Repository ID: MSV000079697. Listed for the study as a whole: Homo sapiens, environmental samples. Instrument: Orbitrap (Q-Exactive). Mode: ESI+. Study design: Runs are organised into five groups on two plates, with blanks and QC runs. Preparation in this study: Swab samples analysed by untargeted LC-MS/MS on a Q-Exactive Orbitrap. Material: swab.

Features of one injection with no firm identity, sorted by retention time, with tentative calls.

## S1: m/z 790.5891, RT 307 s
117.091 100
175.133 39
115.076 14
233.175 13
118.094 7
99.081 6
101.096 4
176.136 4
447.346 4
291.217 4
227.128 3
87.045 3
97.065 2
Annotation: [M+NH4]+ of C39H80O14, probably CC(O)COC(C)COC(C)COC(C)COC(C)COC(C)COC(C)COC(C)COC(C)COC(C)COC(C)COC(C)COC(C)CO. Likely class: Organooxygen compounds.
Fragment ions: 233.175 C12H25O4+ | 175.133 C9H19O3+ | 117.091 C6H13O2+ | 115.076 C6H11O2+ | 101.096 C6H13O+ | 99.081 C6H11O+
Possible structures for C39H80O14 [M+NH4]+ (probability): CC(O)COC(C)COC(C)COC(C)COC(C)COC(C)COC(C)COC(C)COC(C)COC(C)COC(C)COC(C)COC(C)CO 0.76 | none of these 0.24

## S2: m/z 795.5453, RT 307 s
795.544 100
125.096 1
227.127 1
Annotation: C40H76N4NaO10+; most likely C20H38N2O5 as [2M+Na]+. No structure assigned. This ion alone may not settle the call.

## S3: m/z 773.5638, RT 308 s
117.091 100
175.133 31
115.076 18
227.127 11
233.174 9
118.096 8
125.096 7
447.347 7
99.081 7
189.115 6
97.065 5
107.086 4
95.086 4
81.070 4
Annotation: [M+H]+ of C39H80O14; best candidate, uncertain: CC(O)COC(C)COC(C)COC(C)COC(C)COC(C)COC(C)COC(C)COC(C)COC(C)COC(C)COC(C)COC(C)CO. Likely class: Organooxygen compounds.
Fragment ions: 233.174 C12H25O4+ | 227.127 C12H19O4+ | 175.133 C9H19O3+ | 117.091 C6H13O2+ | 115.076 C6H11O2+ | 107.086 C8H11+ | 99.081 C6H11O+ | 97.065 C6H9O+ | 95.086 C7H11+ | 81.070 C6H9+
Possible structures for C39H80O14 [M+H]+ (probability): CC(O)COC(C)COC(C)COC(C)COC(C)COC(C)COC(C)COC(C)COC(C)COC(C)COC(C)COC(C)COC(C)CO 0.61 | none of these 0.39

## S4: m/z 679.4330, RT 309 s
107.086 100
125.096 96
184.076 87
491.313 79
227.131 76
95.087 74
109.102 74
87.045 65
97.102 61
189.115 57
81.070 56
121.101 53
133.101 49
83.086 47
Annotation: By mass alone: 133.101 C10H13+, 109.102 C8H13+, 107.086 C8H11+, 97.102 C7H13+, 87.045 C4H7O2+, 83.086 C6H11+, 81.070 C6H9+. No confident formula. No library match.

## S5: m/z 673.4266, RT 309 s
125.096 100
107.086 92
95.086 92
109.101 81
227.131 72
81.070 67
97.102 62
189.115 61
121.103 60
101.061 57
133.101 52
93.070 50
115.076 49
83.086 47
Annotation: By mass alone: 133.101 C10H13+, 115.076 C6H11O2+, 109.101 C8H13+, 107.086 C8H11+, 97.102 C7H13+, 95.086 C7H11+, 93.070 C7H9+, 83.086 C6H11+, 81.070 C6H9+. Formula candidates: C34H61N2O11+ (90% of fragment height). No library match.

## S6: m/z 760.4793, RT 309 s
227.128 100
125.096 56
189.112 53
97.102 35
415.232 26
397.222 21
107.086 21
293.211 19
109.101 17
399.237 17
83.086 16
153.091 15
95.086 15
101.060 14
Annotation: By mass alone: 109.101 C8H13+, 107.086 C8H11+, 101.060 C5H9O2+, 97.102 C7H13+, 95.086 C7H11+, 83.086 C6H11+. No confident formula. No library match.

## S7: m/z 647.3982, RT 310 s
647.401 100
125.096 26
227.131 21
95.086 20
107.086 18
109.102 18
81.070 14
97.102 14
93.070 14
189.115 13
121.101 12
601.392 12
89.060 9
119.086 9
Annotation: Mass differences fit CH2O2 to 601.392. By mass alone: 119.086 C9H11+, 109.102 C8H13+, 107.086 C8H11+, 97.102 C7H13+, 95.086 C7H11+, 93.070 C7H9+, 89.060 C4H9O2+, 81.070 C6H9+. Possible markers: 89.060 (polyethylene glycol unit). No confident formula. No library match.

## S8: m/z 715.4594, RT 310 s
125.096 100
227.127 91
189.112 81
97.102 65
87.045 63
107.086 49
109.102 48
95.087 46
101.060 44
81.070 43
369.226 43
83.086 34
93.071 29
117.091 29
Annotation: By mass alone: 117.091 C6H13O2+, 109.102 C8H13+, 107.086 C8H11+, 101.060 C5H9O2+, 97.102 C7H13+, 87.045 C4H7O2+, 83.086 C6H11+, 81.070 C6H9+. No confident formula. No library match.

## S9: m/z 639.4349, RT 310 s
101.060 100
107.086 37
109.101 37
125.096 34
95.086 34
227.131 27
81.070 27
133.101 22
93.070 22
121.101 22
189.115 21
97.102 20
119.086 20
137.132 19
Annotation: By mass alone: 137.132 C10H17+, 133.101 C10H13+, 119.086 C9H11+, 109.101 C8H13+, 107.086 C8H11+, 101.060 C5H9O2+, 97.102 C7H13+, 95.086 C7H11+, 93.070 C7H9+, 81.070 C6H9+. Formula candidates: C31H64N2O9P+ (100% of fragment height); C38H59N2O6+ (100% of fragment height). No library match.

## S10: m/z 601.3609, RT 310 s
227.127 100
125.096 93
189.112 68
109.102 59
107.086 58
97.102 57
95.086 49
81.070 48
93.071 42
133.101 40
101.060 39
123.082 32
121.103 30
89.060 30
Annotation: By mass alone: 133.101 C10H13+, 109.102 C8H13+, 107.086 C8H11+, 101.060 C5H9O2+, 97.102 C7H13+, 95.086 C7H11+, 89.060 C4H9O2+, 81.070 C6H9+. Possible markers: 89.060 (polyethylene glycol unit). No confident formula. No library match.

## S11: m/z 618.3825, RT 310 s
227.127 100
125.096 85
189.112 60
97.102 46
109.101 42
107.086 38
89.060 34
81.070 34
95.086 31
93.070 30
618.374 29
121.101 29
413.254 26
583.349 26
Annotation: Best ion formula, uncertain: C31H56NO11+.
Fragment ions: 583.349 C31H51O10+ | 413.254 C22H37O7+ | 227.127 C12H19O4+ | 189.112 C9H17O4+ | 109.101 C8H13+ | 107.086 C8H11+ | 97.102 C7H13+ | 95.086 C7H11+ | 93.070 C7H9+ | 89.060 C4H9O2+ | 81.070 C6H9+

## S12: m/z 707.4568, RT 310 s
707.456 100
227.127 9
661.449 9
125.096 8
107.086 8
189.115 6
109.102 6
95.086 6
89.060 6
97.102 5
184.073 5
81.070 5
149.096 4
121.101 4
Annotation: By mass alone: 109.102 C8H13+, 107.086 C8H11+, 97.102 C7H13+, 95.086 C7H11+, 89.060 C4H9O2+, 81.070 C6H9+. Possible markers: 89.060 (polyethylene glycol unit). No confident formula. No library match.

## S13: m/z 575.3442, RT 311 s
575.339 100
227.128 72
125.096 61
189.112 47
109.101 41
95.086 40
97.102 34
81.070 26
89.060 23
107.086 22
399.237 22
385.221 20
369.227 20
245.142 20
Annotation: By mass alone: 109.101 C8H13+, 107.086 C8H11+, 97.102 C7H13+, 95.086 C7H11+, 89.060 C4H9O2+. Possible markers: 89.060 (polyethylene glycol unit). No confident formula. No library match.

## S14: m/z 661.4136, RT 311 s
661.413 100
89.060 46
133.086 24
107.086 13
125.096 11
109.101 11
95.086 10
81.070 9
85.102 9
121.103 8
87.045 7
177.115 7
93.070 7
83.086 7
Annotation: By mass alone: 133.086 C6H13O3+, 109.101 C8H13+, 107.086 C8H11+, 95.086 C7H11+, 93.070 C7H9+, 89.060 C4H9O2+, 87.045 C4H7O2+, 83.086 C6H11+, 81.070 C6H9+. Possible markers: 133.086 (polyethylene glycol unit), 89.060 (polyethylene glycol unit). No confident formula. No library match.

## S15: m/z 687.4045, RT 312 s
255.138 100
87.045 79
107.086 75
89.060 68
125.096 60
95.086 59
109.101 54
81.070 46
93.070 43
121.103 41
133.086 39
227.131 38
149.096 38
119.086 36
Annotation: By mass alone: 133.086 C6H13O3+, 119.086 C9H11+, 109.101 C8H13+, 107.086 C8H11+, 95.086 C7H11+, 93.070 C7H9+, 89.060 C4H9O2+, 87.045 C4H7O2+, 81.070 C6H9+. Possible markers: 133.086 (polyethylene glycol unit), 89.060 (polyethylene glycol unit). No confident formula. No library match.

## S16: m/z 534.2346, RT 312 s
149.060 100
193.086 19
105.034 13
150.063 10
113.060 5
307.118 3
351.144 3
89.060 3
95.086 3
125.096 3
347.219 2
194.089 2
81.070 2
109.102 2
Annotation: Best ion formula, uncertain: C27H36NO10+.
Fragment ions: 193.086 C11H13O3+ | 149.060 C9H9O2+ | 113.060 C6H9O2+ | 105.034 C7H5O+
Possible structures for C27H32O10 [M+NH4]+ (probability): O=C(CCCC(=O)OCCOCCOC(=O)c1ccccc1)OCCOCCOC(=O)c1ccccc1 (in silico) 0.14 | none of these 0.86

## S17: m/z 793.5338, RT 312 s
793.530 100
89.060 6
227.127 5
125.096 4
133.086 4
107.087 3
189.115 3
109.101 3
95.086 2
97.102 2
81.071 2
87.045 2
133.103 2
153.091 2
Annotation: By mass alone: 133.086 C6H13O3+, 109.101 C8H13+, 97.102 C7H13+, 95.086 C7H11+, 89.060 C4H9O2+, 87.045 C4H7O2+. Possible markers: 133.086 (polyethylene glycol unit), 89.060 (polyethylene glycol unit). No confident formula. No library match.

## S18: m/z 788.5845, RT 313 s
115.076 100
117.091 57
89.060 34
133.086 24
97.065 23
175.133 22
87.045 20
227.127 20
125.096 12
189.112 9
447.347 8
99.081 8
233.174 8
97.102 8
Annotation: By mass alone: 133.086 C6H13O3+, 117.091 C6H13O2+, 115.076 C6H11O2+, 99.081 C6H11O+, 97.102 C7H13+, 97.065 C6H9O+, 89.060 C4H9O2+, 87.045 C4H7O2+. Possible markers: 133.086 (polyethylene glycol unit), 89.060 (polyethylene glycol unit). No confident formula. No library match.

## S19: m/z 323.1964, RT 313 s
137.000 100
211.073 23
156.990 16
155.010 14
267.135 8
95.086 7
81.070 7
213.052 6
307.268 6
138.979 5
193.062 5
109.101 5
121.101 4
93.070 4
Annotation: Composition C17H27N2O4+; not identified further. This scan alone may not settle the call. Some main peaks are unassigned, so the spectrum may be mixed.

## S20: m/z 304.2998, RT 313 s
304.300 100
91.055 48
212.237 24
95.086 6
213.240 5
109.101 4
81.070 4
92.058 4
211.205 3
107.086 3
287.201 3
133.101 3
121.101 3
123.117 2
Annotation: Likely Benzododecinium, CCCCCCCCCCCC[N+](C)(C)Cc1ccccc1 or a close isomer (C21H38N, [M]+). Likely class: Benzene and substituted derivatives.
Fragment ions: 304.300 precursor | 212.237 C14H30N+ | 133.101 C10H13+ | 123.117 C9H15+ | 109.101 C8H13+ | 107.086 C8H11+ | 95.086 C7H11+ | 91.055 C7H7+ | 81.070 C6H9+
Possible structures for C21H38N [M]+ (probability): Benzododecinium, CCCCCCCCCCCC[N+](C)(C)Cc1ccccc1 0.77 | none of these 0.23

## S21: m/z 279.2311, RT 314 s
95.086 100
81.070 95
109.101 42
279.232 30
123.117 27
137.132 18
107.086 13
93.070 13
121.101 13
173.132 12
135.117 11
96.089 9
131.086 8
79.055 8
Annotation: Probably FA 18:3, C18H30O2, as [M+H]+.
Fragment ions: 279.232 precursor | 137.132 C10H17+ | 135.117 C10H15+ | 131.086 C10H11+ | 123.117 C9H15+ | 109.101 C8H13+ | 107.086 C8H11+ | 95.086 C7H11+ | 93.070 C7H9+ | 81.070 C6H9+ | 79.055 C6H7+

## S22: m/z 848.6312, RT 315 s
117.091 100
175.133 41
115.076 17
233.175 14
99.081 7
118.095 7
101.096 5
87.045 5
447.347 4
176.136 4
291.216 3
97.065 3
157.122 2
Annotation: [M+NH4]+ of C42H86O15, probably CC(O)COC(C)COC(C)COC(C)COC(C)COC(C)COC(C)COC(C)COC(C)COC(C)COC(C)COC(C)COC(C)COC(C)CO. Likely class: Organooxygen compounds.
Fragment ions: 447.347 C28H47O4+ | 233.175 C12H25O4+ | 175.133 C9H19O3+ | 117.091 C6H13O2+ | 115.076 C6H11O2+ | 101.096 C6H13O+ | 99.081 C6H11O+ | 87.045 C4H7O2+
Possible structures for C42H86O15 [M+NH4]+ (probability): CC(O)COC(C)COC(C)COC(C)COC(C)COC(C)COC(C)COC(C)COC(C)COC(C)COC(C)COC(C)COC(C)COC(C)CO 0.78 | none of these 0.22

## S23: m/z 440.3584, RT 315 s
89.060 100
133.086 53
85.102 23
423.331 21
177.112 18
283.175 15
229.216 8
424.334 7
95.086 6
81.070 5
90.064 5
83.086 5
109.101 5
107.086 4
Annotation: Tentatively CCCCCCCCCCOCCOCCOCCOCCOCCOCCO or a related isomer (C22H46O7, [M+NH4]+). Likely class: Organooxygen compounds.
Fragment ions: 423.331 C22H47O7+ | 283.175 C12H27O7+ | 229.216 C14H29O2+ | 177.112 C8H17O4+ | 133.086 C6H13O3+ | 109.101 C8H13+ | 107.086 C8H11+ | 95.086 C7H11+ | 89.060 C4H9O2+ | 85.102 C6H13+ | 83.086 C6H11+ | 81.070 C6H9+
Possible structures for C22H46O7 [M+NH4]+ (probability): CCCCCCCCCCOCCOCCOCCOCCOCCOCCO 0.40 | CC(C)CCCCCCCOCCOCCOCCOCCOCCOCCO 0.06 | none of these 0.54

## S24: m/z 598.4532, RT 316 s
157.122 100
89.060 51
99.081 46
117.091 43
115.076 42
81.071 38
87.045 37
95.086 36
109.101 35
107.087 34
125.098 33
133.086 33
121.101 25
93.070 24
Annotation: Best ion formula, uncertain: C30H64NO10+. This ion alone may not settle the call.
Fragment ions: 157.122 C9H17O2+ | 133.086 C6H13O3+ | 117.091 C6H13O2+ | 115.076 C6H11O2+ | 109.101 C8H13+ | 99.081 C6H11O+ | 95.086 C7H11+ | 93.070 C7H9+ | 89.060 C4H9O2+ | 87.045 C4H7O2+ | 81.071 C6H9+

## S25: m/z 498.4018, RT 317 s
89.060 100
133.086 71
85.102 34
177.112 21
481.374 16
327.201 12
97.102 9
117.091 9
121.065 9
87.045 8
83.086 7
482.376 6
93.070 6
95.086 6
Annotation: Tentatively CCCCCCCCCCCOCCOCCOCCOCCOCCOCCOCCO or a related isomer (C25H52O8, [M+NH4]+). Likely class: Organooxygen compounds.
Fragment ions: 481.374 C25H53O8+ | 327.201 C14H31O8+ | 177.112 C8H17O4+ | 133.086 C6H13O3+ | 121.065 C8H9O+ | 117.091 C6H13O2+ | 97.102 C7H13+ | 95.086 C7H11+ | 93.070 C7H9+ | 89.060 C4H9O2+ | 87.045 C4H7O2+ | 85.102 C6H13+ | 83.086 C6H11+
Possible structures for C25H52O8 [M+NH4]+ (probability): CCCCCCCCCCCOCCOCCOCCOCCOCCOCCOCCO 0.37 | none of these 0.63

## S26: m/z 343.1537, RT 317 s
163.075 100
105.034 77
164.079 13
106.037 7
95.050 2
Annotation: [M+H]+ of C20H22O5; best candidate, uncertain: Di(propylene glycol) dibenzoate, CC(COCC(C)OC(=O)c1ccccc1)OC(=O)c1ccccc1.
Fragment ions: 163.075 C10H11O2+ | 105.034 C7H5O+
Possible structures for C20H22O5 [M+H]+ (probability): Di(propylene glycol) dibenzoate, CC(COCC(C)OC(=O)c1ccccc1)OC(=O)c1ccccc1 0.61 | 2-(2-benzoyloxypropoxy)propyl benzoate, CC(COC(=O)c1ccccc1)OCC(C)OC(=O)c1ccccc1 0.11 | 3-(3-benzoyloxypropoxy)propyl benzoate, O=C(OCCCOCCCOC(=O)c1ccccc1)c1ccccc1 0.10 | 2-(1-benzoyloxypropan-2-yloxy)propyl benzoate, CC(COC(=O)c1ccccc1)OC(C)COC(=O)c1ccccc1 0.09 | none of these 0.09

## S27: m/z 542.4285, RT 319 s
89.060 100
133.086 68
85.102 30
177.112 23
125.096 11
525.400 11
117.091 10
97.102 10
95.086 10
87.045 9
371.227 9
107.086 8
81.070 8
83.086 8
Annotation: Tentatively CCCCCCCCCCCOCCOCCOCCOCCOCCOCCOCCOCCO or a related isomer (C27H56O9, [M+NH4]+). Likely class: Organooxygen compounds.
Fragment ions: 525.400 C27H57O9+ | 371.227 C16H35O9+ | 177.112 C8H17O4+ | 133.086 C6H13O3+ | 117.091 C6H13O2+ | 107.086 C8H11+ | 97.102 C7H13+ | 95.086 C7H11+ | 89.060 C4H9O2+ | 87.045 C4H7O2+ | 85.102 C6H13+ | 83.086 C6H11+ | 81.070 C6H9+
Possible structures for C27H56O9 [M+NH4]+ (probability): CCCCCCCCCCCOCCOCCOCCOCCOCCOCCOCCOCCO 0.50 | none of these 0.50

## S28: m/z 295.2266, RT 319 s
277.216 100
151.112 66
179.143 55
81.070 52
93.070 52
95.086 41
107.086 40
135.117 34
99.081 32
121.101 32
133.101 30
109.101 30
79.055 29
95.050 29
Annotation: A weak lead: FA 18:3;O, C18H30O3, [M+H]+.
Fragment ions: 277.216 C18H29O2+ | 179.143 C12H19O+ | 151.112 C10H15O+ | 135.117 C10H15+ | 133.101 C10H13+ | 109.101 C8H13+ | 107.086 C8H11+ | 99.081 C6H11O+ | 95.086 C7H11+ | 95.050 C6H7O+ | 93.070 C7H9+ | 81.070 C6H9+ | 79.055 C6H7+

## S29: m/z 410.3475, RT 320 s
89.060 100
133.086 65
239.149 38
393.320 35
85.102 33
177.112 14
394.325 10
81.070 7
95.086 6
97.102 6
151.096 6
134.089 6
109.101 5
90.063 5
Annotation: Tentatively 2-[2-[2-[2-(2-undecoxyethoxy)ethoxy]ethoxy]ethoxy]ethanol, CCCCCCCCCCCOCCOCCOCCOCCOCCO or a related isomer (C21H44O6, [M+NH4]+).
Fragment ions: 393.320 C21H45O6+ | 239.149 C10H23O6+ | 151.096 C6H15O4+ | 109.101 C8H13+ | 97.102 C7H13+ | 95.086 C7H11+ | 85.102 C6H13+ | 81.070 C6H9+
Possible structures for C21H44O6 [M+NH4]+ (probability): 2-[2-[2-[2-(2-undecoxyethoxy)ethoxy]ethoxy]ethoxy]ethanol, CCCCCCCCCCCOCCOCCOCCOCCOCCO 0.64 | CC(C)CCCCCCCCOCCOCCOCCOCCOCCO 0.05 | none of these 0.31
